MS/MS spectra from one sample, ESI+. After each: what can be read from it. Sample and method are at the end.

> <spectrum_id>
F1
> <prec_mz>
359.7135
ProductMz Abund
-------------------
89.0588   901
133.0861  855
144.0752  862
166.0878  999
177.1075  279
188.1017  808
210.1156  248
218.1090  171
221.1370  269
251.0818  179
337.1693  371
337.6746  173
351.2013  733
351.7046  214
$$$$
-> By mass alone: 133.0861 C6H13O3+, 89.0588 C4H9O2+. Often a marker: 133.0861 (polyethylene glycol unit), 89.0588 (polyethylene glycol unit); isomers are possible. No confident formula. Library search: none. RT 192 s.

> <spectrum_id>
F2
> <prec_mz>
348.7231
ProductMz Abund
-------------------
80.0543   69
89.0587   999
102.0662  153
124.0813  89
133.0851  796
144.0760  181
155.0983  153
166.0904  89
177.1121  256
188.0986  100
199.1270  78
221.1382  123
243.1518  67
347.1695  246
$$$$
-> By mass alone: 144.0760 C5H10N3O2+, 89.0587 C4H9O2+. Often a marker: 89.0587 (polyethylene glycol unit); isomers are possible. No confident formula. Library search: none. RT 193 s.

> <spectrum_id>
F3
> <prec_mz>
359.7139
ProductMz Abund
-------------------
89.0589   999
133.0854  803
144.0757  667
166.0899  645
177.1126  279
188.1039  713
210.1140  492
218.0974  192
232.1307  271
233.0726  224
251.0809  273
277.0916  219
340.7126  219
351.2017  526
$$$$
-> By mass alone: 144.0757 C5H10N3O2+, 89.0589 C4H9O2+. Often a marker: 89.0589 (polyethylene glycol unit); isomers are possible. No confident formula. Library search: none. RT 193 s.

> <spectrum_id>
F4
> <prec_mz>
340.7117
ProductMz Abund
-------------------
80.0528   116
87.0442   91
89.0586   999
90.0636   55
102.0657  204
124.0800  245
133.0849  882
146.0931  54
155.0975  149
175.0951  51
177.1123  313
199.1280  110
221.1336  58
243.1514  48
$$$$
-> By mass alone: 102.0657 C3H8N3O+, 89.0586 C4H9O2+, 87.0442 C4H7O2+. Often a marker: 89.0586 (polyethylene glycol unit); isomers are possible. No confident formula. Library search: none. RT 193 s.

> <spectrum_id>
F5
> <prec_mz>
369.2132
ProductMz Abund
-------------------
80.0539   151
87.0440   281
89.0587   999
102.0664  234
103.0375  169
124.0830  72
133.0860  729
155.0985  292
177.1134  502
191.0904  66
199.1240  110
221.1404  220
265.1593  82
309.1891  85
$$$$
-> Reads as magnesium adduct ion (MgC15H36NO5Cl+). RT 197 s.

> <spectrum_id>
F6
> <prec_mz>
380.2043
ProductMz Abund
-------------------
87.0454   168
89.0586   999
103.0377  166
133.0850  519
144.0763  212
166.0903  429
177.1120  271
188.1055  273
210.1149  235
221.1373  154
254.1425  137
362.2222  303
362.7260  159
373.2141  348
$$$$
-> Reads as magnesium adduct ion (MgC17H30N3O5+). RT 197 s.

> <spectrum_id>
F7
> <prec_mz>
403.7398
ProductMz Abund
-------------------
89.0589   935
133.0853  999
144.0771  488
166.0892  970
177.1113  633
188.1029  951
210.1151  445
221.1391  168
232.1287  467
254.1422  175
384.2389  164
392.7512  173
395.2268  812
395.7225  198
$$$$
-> By mass alone: 89.0589 C4H9O2+. Often a marker: 89.0589 (polyethylene glycol unit); isomers are possible. No confident formula. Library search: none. RT 200 s.

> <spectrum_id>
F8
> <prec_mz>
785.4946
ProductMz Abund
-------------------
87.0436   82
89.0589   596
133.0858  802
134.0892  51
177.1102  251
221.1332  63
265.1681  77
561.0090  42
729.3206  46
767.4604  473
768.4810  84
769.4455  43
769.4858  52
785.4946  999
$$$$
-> Likely HO-PEG17-OH, OCCOCCOCCOCCOCCOCCOCCOCCOCCOCCOCCOCCOCCOCCOCCOCCOCCO (C34H70O18, [M+NH4]+). What was isolated is the M+1 isotope of that ion. RT 200 s.

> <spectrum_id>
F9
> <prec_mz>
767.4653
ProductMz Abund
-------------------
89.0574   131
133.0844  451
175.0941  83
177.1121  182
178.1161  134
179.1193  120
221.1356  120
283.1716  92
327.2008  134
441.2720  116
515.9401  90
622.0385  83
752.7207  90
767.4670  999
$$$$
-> Composition C34H71O18+; not identified further. A better scan would help confirm this. RT 200 s.

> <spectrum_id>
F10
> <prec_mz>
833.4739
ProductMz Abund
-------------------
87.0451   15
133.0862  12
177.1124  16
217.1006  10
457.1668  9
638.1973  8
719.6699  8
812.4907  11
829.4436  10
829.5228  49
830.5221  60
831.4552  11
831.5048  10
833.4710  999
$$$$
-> Ion formula probably C36H74NaO19+. This ion alone may not settle the call. RT 202 s.

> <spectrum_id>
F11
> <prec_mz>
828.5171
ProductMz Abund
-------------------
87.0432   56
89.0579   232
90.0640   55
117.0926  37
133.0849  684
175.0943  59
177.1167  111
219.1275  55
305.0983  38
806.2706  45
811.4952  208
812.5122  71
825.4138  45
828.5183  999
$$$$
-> [M+NH4]+ of C36H74O19; best candidate, uncertain: OCCOCCOCCOCCOCCOCCOCCOCCOCCOCCOCCOCCOCCOCCOCCOCCOCCOCCO. A better scan would help confirm this. RT 202 s.
Ranked candidates for C36H74O19 [M+NH4]+: OCCOCCOCCOCCOCCOCCOCCOCCOCCOCCOCCOCCOCCOCCOCCOCCOCCOCCO (68%) | not listed (32%)

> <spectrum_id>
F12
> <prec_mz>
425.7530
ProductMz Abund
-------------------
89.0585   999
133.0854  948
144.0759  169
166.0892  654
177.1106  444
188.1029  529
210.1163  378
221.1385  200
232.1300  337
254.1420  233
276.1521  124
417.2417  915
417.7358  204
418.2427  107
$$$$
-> By mass alone: 144.0759 C5H10N3O2+. No confident formula. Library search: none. RT 202 s.

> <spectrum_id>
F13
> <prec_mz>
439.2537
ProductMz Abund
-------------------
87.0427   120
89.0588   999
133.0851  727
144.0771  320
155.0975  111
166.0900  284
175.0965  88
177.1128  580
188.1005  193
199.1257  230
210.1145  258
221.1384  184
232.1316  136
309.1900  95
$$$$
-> Ion formula probably C20H39O10+. This ion alone may not settle the call. RT 204 s.

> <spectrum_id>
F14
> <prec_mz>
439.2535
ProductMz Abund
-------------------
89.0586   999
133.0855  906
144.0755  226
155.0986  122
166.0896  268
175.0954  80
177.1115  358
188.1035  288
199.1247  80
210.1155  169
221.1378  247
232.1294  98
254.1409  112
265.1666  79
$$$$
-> Ion formula probably C20H39O10+. This ion alone may not settle the call. RT 206 s.

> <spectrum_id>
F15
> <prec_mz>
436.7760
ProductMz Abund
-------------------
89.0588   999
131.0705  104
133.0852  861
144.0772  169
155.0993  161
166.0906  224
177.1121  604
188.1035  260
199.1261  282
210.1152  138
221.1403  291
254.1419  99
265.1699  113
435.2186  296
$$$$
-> By mass alone: 131.0705 C6H11O3+, 89.0588 C4H9O2+. Often a marker: 89.0588 (polyethylene glycol unit); isomers are possible. No confident formula. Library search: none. RT 206 s.

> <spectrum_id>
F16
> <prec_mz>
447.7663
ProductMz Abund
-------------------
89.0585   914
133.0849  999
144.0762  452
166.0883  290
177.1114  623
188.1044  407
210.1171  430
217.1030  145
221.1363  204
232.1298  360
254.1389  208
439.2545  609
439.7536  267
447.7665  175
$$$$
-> By mass alone: 144.0762 C5H10N3O2+, 89.0585 C4H9O2+. Often a marker: 89.0585 (polyethylene glycol unit); isomers are possible. No confident formula. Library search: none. RT 206 s.

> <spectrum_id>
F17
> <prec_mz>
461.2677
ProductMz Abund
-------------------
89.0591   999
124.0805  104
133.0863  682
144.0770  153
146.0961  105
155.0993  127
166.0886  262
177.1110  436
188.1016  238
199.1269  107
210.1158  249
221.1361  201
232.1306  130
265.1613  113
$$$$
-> By mass alone: 146.0961 C10H12N+, 133.0863 C6H13O3+, 89.0591 C4H9O2+. Often a marker: 133.0863 (polyethylene glycol unit), 89.0591 (polyethylene glycol unit); isomers are possible. No confident formula. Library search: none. RT 207 s.

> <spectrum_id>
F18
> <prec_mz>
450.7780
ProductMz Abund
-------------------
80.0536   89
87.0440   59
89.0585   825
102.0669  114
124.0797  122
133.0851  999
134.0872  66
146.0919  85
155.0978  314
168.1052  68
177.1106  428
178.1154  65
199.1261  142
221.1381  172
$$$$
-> By mass alone: 146.0919 C5H12N3O2+, 89.0585 C4H9O2+, 87.0440 C4H7O2+. Often a marker: 89.0585 (polyethylene glycol unit); isomers are possible. No confident formula. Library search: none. RT 208 s.

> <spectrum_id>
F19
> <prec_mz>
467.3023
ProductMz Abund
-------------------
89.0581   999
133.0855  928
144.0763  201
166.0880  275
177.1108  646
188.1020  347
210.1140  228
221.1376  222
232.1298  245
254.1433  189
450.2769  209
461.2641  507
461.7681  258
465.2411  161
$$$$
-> Ion formula probably C26H43O7+. A better scan would help confirm this. Some main peaks are unassigned, so the spectrum may be mixed. RT 208 s.

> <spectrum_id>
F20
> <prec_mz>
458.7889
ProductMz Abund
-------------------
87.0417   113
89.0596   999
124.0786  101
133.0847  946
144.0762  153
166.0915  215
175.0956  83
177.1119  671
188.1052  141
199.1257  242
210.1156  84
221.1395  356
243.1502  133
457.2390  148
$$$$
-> By mass alone: 144.0762 C5H10N3O2+, 89.0596 C4H9O2+. Often a marker: 89.0596 (polyethylene glycol unit); isomers are possible. No confident formula. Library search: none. RT 209 s.

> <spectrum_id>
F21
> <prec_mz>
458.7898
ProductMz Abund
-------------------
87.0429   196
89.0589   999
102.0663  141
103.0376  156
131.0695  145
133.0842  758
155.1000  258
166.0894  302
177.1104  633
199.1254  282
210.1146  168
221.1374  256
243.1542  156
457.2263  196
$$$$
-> By mass alone: 89.0589 C4H9O2+, 87.0429 C4H7O2+. Often a marker: 89.0589 (polyethylene glycol unit); isomers are possible. No confident formula. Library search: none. RT 210 s.

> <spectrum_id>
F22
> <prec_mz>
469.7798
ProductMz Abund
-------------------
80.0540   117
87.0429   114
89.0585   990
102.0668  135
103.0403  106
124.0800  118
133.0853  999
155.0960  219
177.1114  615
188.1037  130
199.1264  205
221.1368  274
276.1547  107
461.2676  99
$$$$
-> By mass alone: 89.0585 C4H9O2+, 87.0429 C4H7O2+. Often a marker: 89.0585 (polyethylene glycol unit); isomers are possible. No confident formula. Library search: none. RT 210 s.

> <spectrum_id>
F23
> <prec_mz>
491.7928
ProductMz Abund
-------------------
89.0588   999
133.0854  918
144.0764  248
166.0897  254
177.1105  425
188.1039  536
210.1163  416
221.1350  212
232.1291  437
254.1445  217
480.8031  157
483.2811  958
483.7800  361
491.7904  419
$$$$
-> By mass alone: 89.0588 C4H9O2+. Often a marker: 89.0588 (polyethylene glycol unit); isomers are possible. No confident formula. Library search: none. RT 210 s.

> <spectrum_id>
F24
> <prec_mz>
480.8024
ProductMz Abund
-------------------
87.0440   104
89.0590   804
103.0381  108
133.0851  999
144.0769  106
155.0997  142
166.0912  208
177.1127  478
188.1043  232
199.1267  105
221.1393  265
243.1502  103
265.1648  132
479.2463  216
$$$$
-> By mass alone: 103.0381 C4H7O3+, 89.0590 C4H9O2+, 87.0440 C4H7O2+. Often a marker: 89.0590 (polyethylene glycol unit); isomers are possible. No confident formula. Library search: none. RT 211 s.

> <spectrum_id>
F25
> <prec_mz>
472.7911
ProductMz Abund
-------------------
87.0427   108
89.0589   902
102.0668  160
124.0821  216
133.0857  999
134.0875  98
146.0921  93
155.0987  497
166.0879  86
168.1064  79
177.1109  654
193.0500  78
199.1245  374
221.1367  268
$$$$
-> By mass alone: 89.0589 C4H9O2+. Often a marker: 89.0589 (polyethylene glycol unit); isomers are possible. No confident formula. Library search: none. RT 211 s.

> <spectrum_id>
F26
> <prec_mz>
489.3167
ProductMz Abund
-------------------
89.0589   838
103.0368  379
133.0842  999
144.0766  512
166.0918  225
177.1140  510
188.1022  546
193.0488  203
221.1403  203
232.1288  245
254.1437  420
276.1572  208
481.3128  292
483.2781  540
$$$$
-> By mass alone: 89.0589 C4H9O2+. Often a marker: 89.0589 (polyethylene glycol unit); isomers are possible. No confident formula. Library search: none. RT 212 s.

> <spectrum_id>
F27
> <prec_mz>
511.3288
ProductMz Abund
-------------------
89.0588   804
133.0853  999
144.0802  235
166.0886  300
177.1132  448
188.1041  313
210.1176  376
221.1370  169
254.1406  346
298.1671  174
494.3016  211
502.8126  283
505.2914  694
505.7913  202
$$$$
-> Ion formula probably C28H47O8+. A better scan would help confirm this. RT 212 s.

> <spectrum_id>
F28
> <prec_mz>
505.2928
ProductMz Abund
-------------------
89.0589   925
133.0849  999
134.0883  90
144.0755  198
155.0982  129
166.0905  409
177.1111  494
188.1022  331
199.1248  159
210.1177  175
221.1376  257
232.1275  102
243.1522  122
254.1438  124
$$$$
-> By mass alone: 144.0755 C5H10N3O2+, 89.0589 C4H9O2+. Often a marker: 89.0589 (polyethylene glycol unit); isomers are possible. No confident formula. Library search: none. RT 213 s.

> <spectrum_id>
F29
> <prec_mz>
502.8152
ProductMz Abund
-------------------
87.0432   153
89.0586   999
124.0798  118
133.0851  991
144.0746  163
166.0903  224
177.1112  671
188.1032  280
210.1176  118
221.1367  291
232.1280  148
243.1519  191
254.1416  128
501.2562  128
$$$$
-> By mass alone: 89.0586 C4H9O2+, 87.0432 C4H7O2+. Often a marker: 89.0586 (polyethylene glycol unit); isomers are possible. No confident formula. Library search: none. RT 213 s.

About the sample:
Sample origin: Homo sapiens
Instrument: maXis impact HD
This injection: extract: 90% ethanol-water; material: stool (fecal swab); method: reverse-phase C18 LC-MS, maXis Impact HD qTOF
Data set: American Gut Phase 1 - Metabolomics
Repository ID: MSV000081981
